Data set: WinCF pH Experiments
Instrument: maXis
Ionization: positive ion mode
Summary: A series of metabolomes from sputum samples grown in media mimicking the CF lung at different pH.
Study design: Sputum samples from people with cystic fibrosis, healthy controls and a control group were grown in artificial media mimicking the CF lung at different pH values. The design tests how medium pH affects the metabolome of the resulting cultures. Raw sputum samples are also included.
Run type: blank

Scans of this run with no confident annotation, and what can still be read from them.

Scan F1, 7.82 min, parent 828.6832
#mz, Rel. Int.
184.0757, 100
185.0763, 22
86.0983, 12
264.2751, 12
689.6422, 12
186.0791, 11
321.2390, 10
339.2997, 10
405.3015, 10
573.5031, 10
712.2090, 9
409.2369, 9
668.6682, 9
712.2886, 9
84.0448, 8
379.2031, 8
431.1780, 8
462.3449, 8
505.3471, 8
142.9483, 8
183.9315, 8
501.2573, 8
Likely the lipid PC O-40:2 (C48H94NO7P, [M+H]+). (p = 0.74).
Assigned peaks: 84.0448 = C4H6NO+ | 184.0757 = C12H10NO+ | 573.5031 = C34H70O4P+ | 668.6682 = C46H86NO+ | 689.6422 = C45H85O4+

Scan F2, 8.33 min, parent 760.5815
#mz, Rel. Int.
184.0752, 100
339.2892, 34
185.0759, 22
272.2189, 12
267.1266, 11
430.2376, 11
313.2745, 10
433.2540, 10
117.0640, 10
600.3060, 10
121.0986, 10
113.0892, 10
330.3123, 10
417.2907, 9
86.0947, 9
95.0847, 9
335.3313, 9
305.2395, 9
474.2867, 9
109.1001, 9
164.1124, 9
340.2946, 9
Likely the lipid PC 34:1 (C42H82NO8P, [M+H]+). (p = 0.74).
Assigned peaks: 95.0847 = C7H11+ | 109.1001 = C8H13+ | 184.0752 = C12H10NO+ | 267.1266 = C17H17NO2+• | 313.2745 = C19H37O3+ | 335.3313 = C23H43O+ | 339.2892 = C21H39O3+

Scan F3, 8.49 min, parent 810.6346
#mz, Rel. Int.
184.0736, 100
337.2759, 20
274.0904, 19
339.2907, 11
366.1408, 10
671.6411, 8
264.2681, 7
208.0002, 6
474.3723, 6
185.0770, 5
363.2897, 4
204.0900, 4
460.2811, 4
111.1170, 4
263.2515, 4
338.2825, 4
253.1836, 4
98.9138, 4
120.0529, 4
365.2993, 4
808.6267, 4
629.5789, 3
Tentative composition C47H89NO7P+. (p = 0.57).
Assigned peaks: 184.0736 = C5H15NO4P+ | 208.0002 = C5H7NO6P+ | 264.2681 = C18H34N+ | 339.2907 = C21H39O3+ | 363.2897 = C23H39O3+ | 474.3723 = C26H53NO4P+

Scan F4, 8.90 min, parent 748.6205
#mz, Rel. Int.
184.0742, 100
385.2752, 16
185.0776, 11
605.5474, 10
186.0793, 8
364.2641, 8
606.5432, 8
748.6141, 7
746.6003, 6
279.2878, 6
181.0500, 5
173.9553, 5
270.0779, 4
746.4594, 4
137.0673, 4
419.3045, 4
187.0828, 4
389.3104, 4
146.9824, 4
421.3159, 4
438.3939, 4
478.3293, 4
Likely the lipid PC O-34:0 (C42H86NO7P, [M+H]+). (p = 0.74).
Assigned peaks: 181.0500 = C9H9O4+ | 184.0742 = C5H15NO4P+ | 385.2752 = C25H37O3+ | 605.5474 = C39H73O4+ | 748.6141 = precursor

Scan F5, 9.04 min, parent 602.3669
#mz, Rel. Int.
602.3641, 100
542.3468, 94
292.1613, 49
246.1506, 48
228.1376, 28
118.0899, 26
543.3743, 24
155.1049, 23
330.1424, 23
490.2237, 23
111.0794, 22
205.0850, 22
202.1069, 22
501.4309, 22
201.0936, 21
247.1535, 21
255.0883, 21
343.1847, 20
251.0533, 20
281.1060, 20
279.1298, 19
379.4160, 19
Mass differences fit C2H4O2 to 542.3468.

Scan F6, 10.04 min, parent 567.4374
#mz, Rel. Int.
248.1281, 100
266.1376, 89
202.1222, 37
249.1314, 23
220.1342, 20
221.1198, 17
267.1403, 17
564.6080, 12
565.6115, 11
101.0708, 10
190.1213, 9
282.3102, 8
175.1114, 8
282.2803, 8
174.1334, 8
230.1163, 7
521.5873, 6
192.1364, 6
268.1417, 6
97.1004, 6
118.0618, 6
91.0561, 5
Formula candidates: C32H59N2O6+ 0.66. Under C32H59N2O6+: main product ions: 282.2803 C18H36NO+, 266.1376 C14H20NO4+, 248.1281 C14H18NO3+, 230.1163 C14H16NO2+, 220.1342 C13H18NO2+, 202.1222 C13H16NO+, 190.1213 C12H16NO+, 175.1114 C12H15O+, 101.0708 C4H9N2O+, 97.1004 C7H13+.

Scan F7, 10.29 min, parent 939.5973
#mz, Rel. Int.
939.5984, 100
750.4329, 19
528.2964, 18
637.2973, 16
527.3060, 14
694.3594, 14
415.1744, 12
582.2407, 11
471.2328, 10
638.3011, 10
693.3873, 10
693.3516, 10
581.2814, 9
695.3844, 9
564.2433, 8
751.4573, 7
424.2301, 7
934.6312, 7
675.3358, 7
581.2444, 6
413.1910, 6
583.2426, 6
Tentative composition C56H84NaO10+. This spectrum alone may not be enough to confirm it. (p = 0.53).
Assigned peaks: 582.2407 = C30H39NaO10+• | 638.3011 = C34H47NaO10+• | 751.4573 = C46H64NaO7+ | 939.5984 = precursor
Structure candidates for C56H84O10 [M+Na]+, most likely first: CC(C)(C)c1cc(CCC(=O)OCC(CO)(COC(=O)CCc2cc(C(C)(C)C)c(O)c(C(C)(C)C)c2)COC(=O)CCc2cc(C(C)(C)C)c(O)c(C(C)(C)C)c2)cc(C(C)(C)C)c1O (0.20) | COCC(COC(=O)CCc1cc(C(C)C)c(O)c(C(C)(C)C)c1)(COC(=O)CCc1cc(C(C)(C)C)c(O)c(C(C)(C)C)c1)COC(=O)CCc1cc(C(C)(C)C)c(O)c(C(C)(C)C)c1 (0.03) | none of these (0.77)

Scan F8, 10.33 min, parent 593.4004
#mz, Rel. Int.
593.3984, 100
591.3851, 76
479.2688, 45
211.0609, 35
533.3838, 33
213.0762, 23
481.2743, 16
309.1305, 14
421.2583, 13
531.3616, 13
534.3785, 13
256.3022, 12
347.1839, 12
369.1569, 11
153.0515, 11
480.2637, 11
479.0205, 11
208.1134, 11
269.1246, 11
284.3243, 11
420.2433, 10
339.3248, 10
No confident match or formula.
